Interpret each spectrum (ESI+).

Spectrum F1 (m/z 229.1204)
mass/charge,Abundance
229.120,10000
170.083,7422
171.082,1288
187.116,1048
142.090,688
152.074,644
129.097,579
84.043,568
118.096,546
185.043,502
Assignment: Composition C10H17N2O4+; not identified further. Class: Carboxylic acids and derivatives. This scan alone may not settle the call. (p = 0.92). Eluted at 105 s.
Peak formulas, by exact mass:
  229.120 C10H17N2O4+ precursor
  170.083 C8H12NO3+ loss of C2H5NO

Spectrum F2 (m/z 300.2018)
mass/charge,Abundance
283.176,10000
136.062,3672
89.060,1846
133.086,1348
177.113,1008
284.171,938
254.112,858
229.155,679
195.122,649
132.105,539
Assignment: Neutral losses: NH3 to 283.176. By mass alone: 89.060 C4H9O2+. Commonly read as 89.060 (polyethylene glycol unit), though other structures fit. Eluted at 106 s.

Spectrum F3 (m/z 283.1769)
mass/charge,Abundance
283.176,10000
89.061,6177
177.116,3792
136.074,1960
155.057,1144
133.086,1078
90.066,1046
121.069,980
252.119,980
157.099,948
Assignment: [M+H]+ of C12H26O7; best candidate, uncertain: Hexaethylene glycol, OCCOCCOCCOCCOCCOCCO. Eluted at 106 s.

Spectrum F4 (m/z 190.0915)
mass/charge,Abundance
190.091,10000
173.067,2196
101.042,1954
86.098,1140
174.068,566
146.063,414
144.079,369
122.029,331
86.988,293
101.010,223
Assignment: Ion formula probably C8H16NO2S+. This scan alone may not settle the call. Eluted at 108 s.

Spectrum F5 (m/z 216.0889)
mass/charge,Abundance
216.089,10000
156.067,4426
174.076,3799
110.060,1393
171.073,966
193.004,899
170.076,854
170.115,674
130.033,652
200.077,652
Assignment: Unassigned. Eluted at 108 s.

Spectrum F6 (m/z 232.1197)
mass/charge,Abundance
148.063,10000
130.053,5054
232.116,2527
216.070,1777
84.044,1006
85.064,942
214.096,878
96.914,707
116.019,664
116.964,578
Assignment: Ion formula probably C10H18NO5+. Much of the strong signal is not assigned to this ion. Eluted at 109 s.

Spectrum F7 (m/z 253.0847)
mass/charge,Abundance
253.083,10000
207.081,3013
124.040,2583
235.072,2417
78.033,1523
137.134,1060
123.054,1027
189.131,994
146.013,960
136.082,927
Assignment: By mass alone: 124.040 C6H6NO2+. Eluted at 110 s.

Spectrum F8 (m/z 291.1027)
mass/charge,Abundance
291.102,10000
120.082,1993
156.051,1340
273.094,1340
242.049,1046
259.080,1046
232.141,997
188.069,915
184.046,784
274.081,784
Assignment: Neutral losses: H2O to 273.094. By mass alone: 120.082 C8H10N+. Commonly read as 120.082 (phenylalanine immonium), though other structures fit. Eluted at 111 s.

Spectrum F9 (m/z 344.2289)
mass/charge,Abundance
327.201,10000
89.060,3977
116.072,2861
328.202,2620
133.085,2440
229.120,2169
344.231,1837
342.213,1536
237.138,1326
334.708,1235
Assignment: Ion formula probably C14H34NO8+. The call may need more than this one scan. (p = 0.62). Eluted at 111 s.
Peak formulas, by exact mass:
  344.231 C14H34NO8+ precursor
  327.201 C14H31O8+ loss of NH3
  89.060 C4H9O2+

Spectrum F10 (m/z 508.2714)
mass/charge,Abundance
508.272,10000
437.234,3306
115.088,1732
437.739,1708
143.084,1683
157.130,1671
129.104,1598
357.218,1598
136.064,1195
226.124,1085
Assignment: By mass alone: 115.088 C5H11N2O+. Eluted at 112 s.

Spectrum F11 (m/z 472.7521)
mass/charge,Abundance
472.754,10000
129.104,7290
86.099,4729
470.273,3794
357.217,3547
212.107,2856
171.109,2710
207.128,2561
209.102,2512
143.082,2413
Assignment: Unknown. Eluted at 112 s.

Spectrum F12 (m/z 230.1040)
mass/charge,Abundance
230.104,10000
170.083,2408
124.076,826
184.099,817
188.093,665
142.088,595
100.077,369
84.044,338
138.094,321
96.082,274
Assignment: Ion formula probably C10H16NO5+. (p = 0.57). Eluted at 112 s.
Peak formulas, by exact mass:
  230.104 C10H16NO5+ precursor
  188.093 C8H14NO4+ loss of C2H2O
  170.083 C8H12NO3+ loss of C2H4O2
  142.088 C7H12NO2+ loss of C3H4O3
  124.076 C7H10NO+
  100.077 C5H10NO+
  96.082 C6H10N+
  84.044 C4H6NO+

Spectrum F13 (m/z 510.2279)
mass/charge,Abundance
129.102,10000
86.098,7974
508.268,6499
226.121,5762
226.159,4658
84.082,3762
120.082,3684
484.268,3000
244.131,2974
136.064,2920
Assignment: By mass alone: 120.082 C8H10N+, 86.098 C5H12N+, 84.082 C5H10N+. Commonly read as 120.082 (phenylalanine immonium), 86.098 (leucine or isoleucine immonium), 84.082 (lysine or pipecolate immonium), though other structures fit. Eluted at 113 s.

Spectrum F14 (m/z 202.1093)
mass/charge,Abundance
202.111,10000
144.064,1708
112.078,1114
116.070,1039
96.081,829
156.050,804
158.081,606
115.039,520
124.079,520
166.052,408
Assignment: By mass alone: 96.081 C6H10N+. Eluted at 114 s.

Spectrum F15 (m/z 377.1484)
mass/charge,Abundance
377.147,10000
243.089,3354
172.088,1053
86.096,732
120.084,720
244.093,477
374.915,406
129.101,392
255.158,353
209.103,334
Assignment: [M+H]+ of C17H20N4O6; best candidate, uncertain: Riboflavin, Cc1cc2nc3c(=O)[nH]c(=O)nc-3n(CC(O)C(O)C(O)CO)c2cc1C. Class: Pteridines and derivatives. (p = 0.56). Eluted at 115 s.
Peak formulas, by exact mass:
  377.147 C17H21N4O6+ precursor
  172.088 C10H10N3+
  86.096 C5H12N+
Structure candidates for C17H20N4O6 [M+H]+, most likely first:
  Riboflavin, Cc1cc2nc3c(=O)[nH]c(=O)nc-3n(CC(O)C(O)C(O)CO)c2cc1C 0.56
  Cc1ccc2c(nc3c(=O)[nH]c(=O)nc-3n2CC(O)C(O)C(O)CO)c1C 0.04
  none of these 0.40

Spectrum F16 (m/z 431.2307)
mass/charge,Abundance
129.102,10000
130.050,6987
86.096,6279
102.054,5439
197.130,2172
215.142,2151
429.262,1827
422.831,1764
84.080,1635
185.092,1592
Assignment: By mass alone: 86.096 C5H12N+. Commonly read as 86.096 (leucine or isoleucine immonium), though other structures fit. Formula candidates: C22H31N4O5+ (68% of fragment height). Eluted at 115 s.

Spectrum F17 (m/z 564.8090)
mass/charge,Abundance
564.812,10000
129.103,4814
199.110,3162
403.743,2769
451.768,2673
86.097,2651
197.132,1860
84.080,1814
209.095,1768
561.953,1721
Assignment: By mass alone: 86.097 C5H12N+. Commonly read as 86.097 (leucine or isoleucine immonium), though other structures fit. Eluted at 116 s.

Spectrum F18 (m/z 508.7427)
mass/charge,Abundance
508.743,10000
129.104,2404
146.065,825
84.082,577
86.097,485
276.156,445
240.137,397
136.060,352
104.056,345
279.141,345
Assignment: By mass alone: 86.097 C5H12N+, 84.082 C5H10N+. Commonly read as 86.097 (leucine or isoleucine immonium), 84.082 (lysine or pipecolate immonium), though other structures fit. Eluted at 117 s.

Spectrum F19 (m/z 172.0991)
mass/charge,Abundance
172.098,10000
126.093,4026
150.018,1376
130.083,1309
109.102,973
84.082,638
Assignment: C8H14NO3+; most likely C8H13NO3 as [M+H]+. No structure assigned. Class: Carboxylic acids and derivatives. (p = 0.87). Eluted at 117 s.
Peak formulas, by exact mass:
  172.098 C8H14NO3+ precursor
  126.093 C7H12NO+ loss of CH2O2
  84.082 C5H10N+ loss of C3H4O3

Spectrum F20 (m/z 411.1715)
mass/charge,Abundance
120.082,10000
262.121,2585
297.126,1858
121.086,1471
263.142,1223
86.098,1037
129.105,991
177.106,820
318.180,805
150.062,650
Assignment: Ion formula probably C18H27N4O5S+. (p = 0.56). Eluted at 117 s.
Peak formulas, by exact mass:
  177.106 C7H17N2OS+
  120.082 C8H10N+
  86.098 C5H12N+
Structure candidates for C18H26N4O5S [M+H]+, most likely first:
  CSCCC(NC(=O)C(Cc1ccccc1)NC(=O)CNC(=O)CN)C(=O)O 0.21
  Phe-Asn-Met, CSCCC(NC(=O)C(CC(N)=O)NC(=O)C(N)Cc1ccccc1)C(=O)O 0.07
  Asn-Phe-Met, CSCCC(NC(=O)C(Cc1ccccc1)NC(=O)C(N)CC(N)=O)C(=O)O 0.03
  Phe-Met-Asn, CSCCC(NC(=O)C(N)Cc1ccccc1)C(=O)NC(CC(N)=O)C(=O)O 0.03
  CSCCC(NC(=O)CNC(=O)CNC(=O)C(N)Cc1ccccc1)C(=O)O (in silico) 0.03
  none of these 0.63

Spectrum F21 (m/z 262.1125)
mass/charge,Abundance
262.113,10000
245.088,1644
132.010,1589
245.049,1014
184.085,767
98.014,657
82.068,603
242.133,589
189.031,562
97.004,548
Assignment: Neutral losses: NH3 to 245.088. Eluted at 118 s.

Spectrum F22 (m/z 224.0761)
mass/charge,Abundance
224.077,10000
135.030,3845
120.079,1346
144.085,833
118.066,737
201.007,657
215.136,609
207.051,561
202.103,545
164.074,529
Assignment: Composition C11H14NO2S+; not identified further. This scan alone may not settle the call. Eluted at 118 s.

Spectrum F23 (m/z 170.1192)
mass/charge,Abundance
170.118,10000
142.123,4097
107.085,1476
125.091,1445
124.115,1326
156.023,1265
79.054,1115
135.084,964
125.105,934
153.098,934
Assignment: Ion formula probably C9H16NO2+. This scan alone may not settle the call. Eluted at 119 s.

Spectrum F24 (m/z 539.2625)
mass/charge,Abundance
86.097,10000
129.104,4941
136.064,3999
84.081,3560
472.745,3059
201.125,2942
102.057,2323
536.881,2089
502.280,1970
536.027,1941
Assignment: By mass alone: 129.104 C6H13N2O+, 86.097 C5H12N+, 84.081 C5H10N+. Commonly read as 86.097 (leucine or isoleucine immonium), 84.081 (lysine or pipecolate immonium), though other structures fit. Eluted at 120 s.

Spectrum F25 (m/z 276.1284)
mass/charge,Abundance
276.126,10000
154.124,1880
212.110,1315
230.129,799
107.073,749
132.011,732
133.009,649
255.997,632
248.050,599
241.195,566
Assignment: By mass alone: 154.124 C9H16NO+. Eluted at 121 s.

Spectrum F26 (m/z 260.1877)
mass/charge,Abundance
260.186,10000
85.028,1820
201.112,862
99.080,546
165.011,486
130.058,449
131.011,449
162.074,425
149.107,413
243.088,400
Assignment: Ion formula probably C13H26NO4+. Eluted at 124 s.

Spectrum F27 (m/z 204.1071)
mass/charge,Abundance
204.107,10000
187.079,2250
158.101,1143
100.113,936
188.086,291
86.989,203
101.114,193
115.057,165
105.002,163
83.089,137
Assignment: Neutral losses: CH2O2 to 158.101. Formula candidates: C9H18NO2S+ (49% of fragment height). The first would be C9H17NO2S as [M+H]+. If C9H18NO2S+: fragments: 187.079 C9H15O2S+, 158.101 C8H16NS+, 115.057 C6H11S+, 100.113 C6H14N+. Eluted at 125 s.

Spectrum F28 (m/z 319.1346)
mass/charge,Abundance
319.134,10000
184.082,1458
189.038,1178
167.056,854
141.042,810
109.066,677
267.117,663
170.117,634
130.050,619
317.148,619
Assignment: By mass alone: 130.050 C5H8NO3+, 109.066 C7H9O+. Eluted at 125 s.

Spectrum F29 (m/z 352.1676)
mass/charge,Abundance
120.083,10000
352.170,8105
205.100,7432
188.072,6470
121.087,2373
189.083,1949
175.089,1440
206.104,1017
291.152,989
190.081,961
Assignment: Formula candidates: C17H23FN3O4+ (68% of fragment height). The first would be C17H22FN3O4 as [M+H]+. If C17H23FN3O4+: fragment formulas: 291.152 C16H20FN2O2+, 189.083 C11H10FN2+, 175.089 C7H12FN2O2+, 120.083 C5H11FNO+. Eluted at 126 s.

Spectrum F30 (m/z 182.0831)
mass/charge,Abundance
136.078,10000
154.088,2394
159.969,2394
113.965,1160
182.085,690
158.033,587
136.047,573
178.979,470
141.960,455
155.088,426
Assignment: Neutral losses: CO to 154.088, CH2O2 to 136.078. By mass alone: 154.088 C8H12NO2+. Eluted at 127 s.

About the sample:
Species: Mus musculus
MS platform: Bruker impact HD (Q-TOF)
This injection: time: embryonic day 17.5; material: maternal brain
Title: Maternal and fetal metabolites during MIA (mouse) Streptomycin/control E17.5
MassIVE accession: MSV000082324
